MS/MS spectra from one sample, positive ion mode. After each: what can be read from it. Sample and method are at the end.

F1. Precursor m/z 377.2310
377.232	100	C20H34NaO5+ precursor
177.089	79	C9H14NaO2+
207.100	63	C10H16NaO3+
163.073	31	C8H12NaO2+
283.152	16	C13H24NaO5+
269.137	12	C12H22NaO5+
239.126	8	C11H20NaO4+
359.222	6	C20H32NaO4+
253.141	4
Tentative composition C20H34NaO5+. Another ion of the same compound would help confirm this. Estimated probability 0.59. Retention time: 5.1 min.

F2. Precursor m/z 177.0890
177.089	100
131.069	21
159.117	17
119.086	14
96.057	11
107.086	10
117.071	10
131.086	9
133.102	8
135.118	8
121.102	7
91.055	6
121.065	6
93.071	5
Composition C7H9N6+; not identified further. Possibly formed in the source. Retention time: 5.1 min.

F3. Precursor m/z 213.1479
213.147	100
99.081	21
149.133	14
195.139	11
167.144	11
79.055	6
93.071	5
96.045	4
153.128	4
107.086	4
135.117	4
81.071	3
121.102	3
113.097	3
Neutral losses: H2O to 195.139, CH2O2 to 167.144, C2H4O2 to 153.128, CH2O2 + H2O to 149.133. Fragments with one fitting formula: 153.128 C10H17O+, 149.133 C11H17+, 135.117 C10H15+, 121.102 C9H13+, 113.097 C7H13O+, 107.086 C8H11+, 99.081 C6H11O+, 93.071 C7H9+, 81.071 C6H9+, 79.055 C6H7+. Retention time: 4.9 min.

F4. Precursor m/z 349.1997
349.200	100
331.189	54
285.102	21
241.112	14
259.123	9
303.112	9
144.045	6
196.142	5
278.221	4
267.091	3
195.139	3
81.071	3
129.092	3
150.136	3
Tentative composition C18H30NaO5+. This spectrum alone may not be enough to confirm it. Retention time: 5.2 min.

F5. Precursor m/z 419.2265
177.089	100	C7H9N6+
207.100	56
283.152	18
253.141	8
Tentatively COCN(COC)c1nc(N(COC)COC)nc(N(COC)COC(C)=O)n1 (C16H30N6O7, [M+H]+). Class: Organonitrogen compounds. Estimated probability 0.50. Retention time: 5.4 min.
Candidates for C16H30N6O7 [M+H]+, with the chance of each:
  COCN(COC)c1nc(N(COC)COC)nc(N(COC)COC(C)=O)n1: 0.50
  other: 0.50

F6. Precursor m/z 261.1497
136.076	100
201.128	74	C14H17O+
243.139	52	C16H19O2+
215.144	50	C15H19O+
233.154	44	C15H21O2+
173.133	44	C13H17+
187.149	31	C14H19+
261.150	31	C16H21O3+ precursor
197.133	29	C15H17+
107.050	28	C7H7O+
159.117	25	C12H15+
105.071	22	C8H9+
183.117	21	C14H15+
159.081	19	C11H11O+
Composition C16H21O3+; not identified further. Estimated probability 1.00. Retention time: 5.3 min.

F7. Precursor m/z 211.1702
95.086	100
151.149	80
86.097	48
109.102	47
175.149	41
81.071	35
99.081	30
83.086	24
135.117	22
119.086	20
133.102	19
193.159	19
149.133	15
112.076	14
Neutral losses: H2O to 193.159, 2 H2O to 175.149, C2H4O2 to 151.149. Fragments with one fitting formula: 151.149 C11H19+, 149.133 C11H17+, 135.117 C10H15+, 109.102 C8H13+, 99.081 C6H11O+, 95.086 C7H11+, 83.086 C6H11+, 81.071 C6H9+. Retention time: 5.4 min.

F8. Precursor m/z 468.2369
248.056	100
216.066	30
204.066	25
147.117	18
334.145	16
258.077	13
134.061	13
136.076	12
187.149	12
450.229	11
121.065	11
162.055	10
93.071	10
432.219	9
Fragments with one fitting formula: 147.117 C11H15+, 136.076 C8H10NO+, 121.065 C8H9O+, 93.071 C7H9+. Tentative formulas, best first: C25H35NNaO6+ (95% of fragment height). Retention time: 5.4 min.

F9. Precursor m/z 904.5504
121.065	100	C8H9O+
89.061	75	C4H9O2+
133.087	43	C6H13O3+
165.092	32	C10H13O2+
87.045	21	C4H7O2+
93.071	19	C7H9+
177.113	13	C8H17O4+
147.081	9	C10H11O+
209.118	9	C12H17O3+
91.055	8	C7H7+
95.050	7	C6H7O+
131.071	6	C6H11O3+
352.114	6	C27H14N+
475.157	5
Tentatively OCCOCCOCCOCCOCCOCCOCCOCCOCCOCCOCCOCCOCCOCCOCCOCCOCCOCCOc1ccccc1 (C42H78O19, [M+NH4]+). Estimated probability 0.63. Retention time: 5.3 min.
Candidates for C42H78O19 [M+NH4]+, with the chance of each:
  OCCOCCOCCOCCOCCOCCOCCOCCOCCOCCOCCOCCOCCOCCOCCOCCOCCOCCOc1ccccc1: 0.63
  other: 0.37

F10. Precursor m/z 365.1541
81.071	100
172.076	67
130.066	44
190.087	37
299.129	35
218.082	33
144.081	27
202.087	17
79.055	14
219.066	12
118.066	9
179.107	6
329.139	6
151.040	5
Tentative formulas, best first: C18H25N2O4S+ (94% of fragment height). Top candidate: [M+H]+ of C18H24N2O4S. If C18H25N2O4S+: main product ions: 299.129 C18H19O4+, 219.066 C12H11O4+, 218.082 C12H12NO3+, 202.087 C12H12NO2+, 190.087 C11H12NO2+, 179.107 C11H15O2+, 172.076 C11H10NO+, 151.040 C8H7O3+, 144.081 C10H10N+, 130.066 C9H8N+, 118.066 C8H8N+, 81.071 C6H9+, 79.055 C6H7+. Retention time: 4.9 min.

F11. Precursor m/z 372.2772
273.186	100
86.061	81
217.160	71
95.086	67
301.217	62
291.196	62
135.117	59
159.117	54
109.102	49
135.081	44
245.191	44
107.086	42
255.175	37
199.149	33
Fragments with one fitting formula: 159.117 C12H15+, 135.117 C10H15+, 135.081 C9H11O+, 109.102 C8H13+, 107.086 C8H11+, 95.086 C7H11+, 86.061 C4H8NO+. Tentative formulas, best first: C20H38NO5+ (80% of fragment height). Retention time: 5.1 min.

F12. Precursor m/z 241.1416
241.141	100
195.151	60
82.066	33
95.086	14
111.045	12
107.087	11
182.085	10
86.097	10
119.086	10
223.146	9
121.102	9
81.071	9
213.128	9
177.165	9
Fragments with one fitting formula: 86.097 C5H12N+, 82.066 C5H8N+. Possible markers: 86.097 (leucine or isoleucine immonium). Retention time: 4.9 min.

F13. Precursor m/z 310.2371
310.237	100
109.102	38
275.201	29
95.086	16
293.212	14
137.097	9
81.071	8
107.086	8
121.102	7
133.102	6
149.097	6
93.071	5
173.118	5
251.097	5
Neutral losses: NH3 to 293.212, H2O + NH3 to 275.201. Fragments with one fitting formula: 173.118 C9H17O3+, 149.097 C10H13O+, 137.097 C9H13O+, 133.102 C10H13+, 121.102 C9H13+, 109.102 C8H13+, 107.086 C8H11+, 95.086 C7H11+, 93.071 C7H9+, 81.071 C6H9+. Retention time: 5.5 min.

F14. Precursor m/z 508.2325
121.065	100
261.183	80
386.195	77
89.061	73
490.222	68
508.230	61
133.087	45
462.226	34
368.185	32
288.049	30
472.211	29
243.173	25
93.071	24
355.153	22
Neutral losses: H2O to 490.222, 2 H2O to 472.211, CH2O2 to 462.226. Tentative formulas, best first: C27H35NNaO7+ (100% of fragment height). Top candidate: [M+Na]+ of C27H35NO7. If C27H35NNaO7+: fragments: 490.222 C27H33NNaO6+, 462.226 C26H33NNaO5+, 386.195 C20H29NNaO5+, 368.185 C20H27NNaO4+, 355.153 C19H24NaO5+, 288.049 C12H11NNaO6+, 261.183 C15H26NaO2+, 243.173 C15H24NaO+, 121.065 C8H9O+, 93.071 C7H9+. Retention time: 5.3 min.

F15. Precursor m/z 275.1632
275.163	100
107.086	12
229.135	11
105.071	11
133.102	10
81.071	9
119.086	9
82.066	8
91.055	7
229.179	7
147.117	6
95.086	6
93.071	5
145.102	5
Fragments with one fitting formula: 147.117 C11H15+, 145.102 C11H13+, 133.102 C10H13+, 119.086 C9H11+, 107.086 C8H11+, 105.071 C8H9+, 95.086 C7H11+, 93.071 C7H9+, 91.055 C7H7+, 82.066 C5H8N+, 81.071 C6H9+. Possible markers: 91.055 (benzyl or tropylium). Retention time: 5.3 min.

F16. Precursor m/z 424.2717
96.045	100	C5H6NO+
424.271	88	C23H38NO6+ precursor
157.123	31	C9H17O2+
139.112	9	C9H15O+
93.071	8	C7H9+
81.071	6	C6H9+
383.105	6
121.102	6	C9H13+
97.102	5	C7H13+
95.086	5	C7H11+
Tentative composition C23H38NO6+. This spectrum alone may not be enough to confirm it. Estimated probability 0.56. Retention time: 4.9 min.

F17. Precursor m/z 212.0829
185.072	100	C11H9N2O+
212.083	66	C12H10N3O+ precursor
167.061	7	C11H7N2+
88.953	7
136.121	6
176.152	5
86.097	4
Likely formula C12H9N3O ([M+H]+, ion C12H10N3O+). A better scan would help confirm this. Estimated probability 0.93. Retention time: 5.1 min.
Candidates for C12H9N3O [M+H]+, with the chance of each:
  9H-pyrido[3,4-b]indole-3-carboxamide, NC(=O)c1cc2c(cn1)[nH]c1ccccc12: 0.17
  9H-Pyrido[3,4-b]indole-1-carboxamide, NC(=O)c1nccc2c1[nH]c1ccccc12: 0.16
  other: 0.67

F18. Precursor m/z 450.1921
216.066	100	C12H10NO3+
228.066	95	C13H10NO3+
450.192	94	C26H28NO6+ precursor
386.176	54	C25H24NO3+
432.181	48
225.128	43	C16H17O+
162.056	41	C9H8NO2+
253.123	31	C17H17O2+
134.061	31	C8H8NO+
244.061	29	C13H10NO4+
404.188	26	C25H26NO4+
204.066	25	C11H10NO3+
173.133	23	C13H17+
248.057	22	C12H10NO5+
Tentative composition C26H28NO6+. Estimated probability 0.89. Retention time: 5.1 min.
Candidates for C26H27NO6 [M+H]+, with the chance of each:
  CC12CCc3nc4c(cc3C1=CC(=O)OC2c1ccoc1)C(O)C(C)(C)C1CC(=O)OC41C: 0.14
  other: 0.86

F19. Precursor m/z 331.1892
313.178	100	C18H26NaO3+
331.189	76	C18H28NaO4+ precursor
205.084	27	C10H14NaO3+
285.067	8
Tentative composition C18H28NaO4+. Estimated probability 0.52. Retention time: 5.5 min.

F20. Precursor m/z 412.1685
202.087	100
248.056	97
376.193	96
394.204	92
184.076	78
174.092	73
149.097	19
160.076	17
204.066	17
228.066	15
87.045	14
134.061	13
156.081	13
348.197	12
Neutral losses: HCl to 376.193. Fragments with one fitting formula: 156.081 C11H10N+, 149.097 C10H13O+, 87.045 C4H7O2+. Retention time: 5.5 min.

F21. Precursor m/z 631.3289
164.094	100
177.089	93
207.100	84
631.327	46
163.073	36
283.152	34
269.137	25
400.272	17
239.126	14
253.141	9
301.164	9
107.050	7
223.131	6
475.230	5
Fragments with one fitting formula: 164.094 C7H10N5+, 107.050 C7H7O+. Retention time: 5.3 min.

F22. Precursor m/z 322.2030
287.223	100
215.144	70	C15H19O+
225.186	69	C14H25O2+
304.192	67	C18H26NO3+
322.206	47	C18H28NO4+ precursor
173.133	45	C13H17+
163.149	35	C12H19+
187.149	31	C14H19+
197.133	31	C15H17+
81.071	29	C6H9+
107.086	27	C8H11+
105.071	24	C8H9+
95.086	24	C7H11+
121.102	24	C9H13+
Tentative composition C18H28NO4+. Estimated probability 0.85. Retention time: 5.4 min.

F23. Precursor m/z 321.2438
144.045	100
151.112	51	C10H15O+
165.128	38	C11H17O+
221.154	27	C14H21O2+
81.071	26	C6H9+
133.102	26	C10H13+
95.086	24	C7H11+
193.159	22	C13H21O+
303.158	21
93.071	21	C7H9+
107.086	20	C8H11+
127.112	20	C8H15O+
125.097	19	C8H13O+
105.071	18	C8H9+
Likely formula C20H32O3 ([M+H]+, ion C20H33O3+). Estimated probability 0.88. Retention time: 4.9 min.
Candidates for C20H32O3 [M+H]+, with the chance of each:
  CC1(C(=O)O)CCCC2(C)C3CCC4CC3(CCC12)CC4CO: 0.06
  Isocupressic acid, C=C1CCC2C(C)(C(=O)O)CCCC2(C)C1CCC(C)=CCO: 0.04
  CC1(O)CC23CCC4C(C)(C(=O)O)CCCC4(C)C2CCC1C3: 0.03
  other: 0.87

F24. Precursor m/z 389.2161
177.089	100
207.100	50
283.152	11	C11H19N6O3+
253.142	4
Likely formula C15H28N6O6 ([M+H]+, ion C15H29N6O6+). Estimated probability 0.88. Retention time: 5.4 min.
Candidates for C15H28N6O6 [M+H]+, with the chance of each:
  COCN(COC)c1nc(N(COC)COC)nc(N2COC(C)OC2)n1: 0.10
  COCN(COC)c1nc(N(COC)COC)nc(N(COC)C(C)=O)n1 (in silico): 0.03
  other: 0.87

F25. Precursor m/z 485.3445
117.092	100	C6H13O2+
175.134	49	C9H19O3+
425.312	45	C21H45O8+
102.056	34	C4H8NO2+
233.175	22	C12H25O4+
115.076	14	C6H11O2+
107.050	11	C7H7O+
251.186	7	C12H27O5+
177.089	6
423.234	6
293.135	5
108.053	4
379.213	4
142.087	4	C7H12NO2+
Tentative composition C22H49N2O9+. Estimated probability 0.53. Retention time: 5.1 min.

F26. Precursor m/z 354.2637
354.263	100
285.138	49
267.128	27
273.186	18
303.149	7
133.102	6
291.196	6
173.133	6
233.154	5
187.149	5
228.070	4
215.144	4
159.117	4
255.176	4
Fragments with one fitting formula: 133.102 C10H13+. Retention time: 5.5 min.

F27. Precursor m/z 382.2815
172.076	100
190.087	91
157.123	75	C9H17O2+
218.082	74
130.066	72	C9H8N+
202.087	32
144.081	30	C10H10N+
99.081	25	C6H11O+
133.086	24	C6H13O3+
89.061	22	C4H9O2+
116.072	17	C5H10NO2+
115.076	16	C6H11O2+
81.071	13	C6H9+
118.065	12	C8H8N+
Tentative composition C18H40NO7+. Estimated probability 0.58. Retention time: 4.9 min.

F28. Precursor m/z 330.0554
144.045	100	C9H6NO+ (piece *C(=O)c1c[nH]c2ccccc12)
141.012	31	C5H5N2OS+
273.034	21	C13H9N2O3S+
284.050	15	C14H10N3O2S+
330.055	11	C15H12N3O4S+ precursor
187.018	9
295.120	8
169.007	8	C6H5N2O2S+
129.996	8	C4H4NO2S+
[M+H]+ of C15H11N3O4S, probably Indolokine A3, O=C(O)CNC(=O)c1csc(C(=O)c2c[nH]c3ccccc23)n1. Class: Carboxylic acids and derivatives. Estimated probability 0.77. Retention time: 5.0 min.
Candidates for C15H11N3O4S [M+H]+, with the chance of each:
  Indolokine A3, O=C(O)CNC(=O)c1csc(C(=O)c2c[nH]c3ccccc23)n1: 0.77
  other: 0.23

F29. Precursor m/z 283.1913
177.089	100
247.170	49	C16H23O2+
265.181	31	C16H25O3+
149.097	30	C10H13O+
211.149	28	C16H19+
229.159	24	C16H21O+
145.102	21	C11H13+
81.071	20	C6H9+
121.102	19	C9H13+
163.112	18	C11H15O+
131.086	15	C10H11+
123.117	14	C9H15+
119.086	13	C9H11+
207.100	13
Likely formula C16H26O4 ([M+H]+, ion C16H27O4+). Estimated probability 0.84. Retention time: 5.1 min.

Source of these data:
Organism: Epicoccum nigrum
Instrument: Q Exactive
Preparation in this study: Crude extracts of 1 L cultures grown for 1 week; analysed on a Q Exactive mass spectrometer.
Time: 1 week
Material: crude extract of culture
Strain: cf0051
Setting: dark
Project: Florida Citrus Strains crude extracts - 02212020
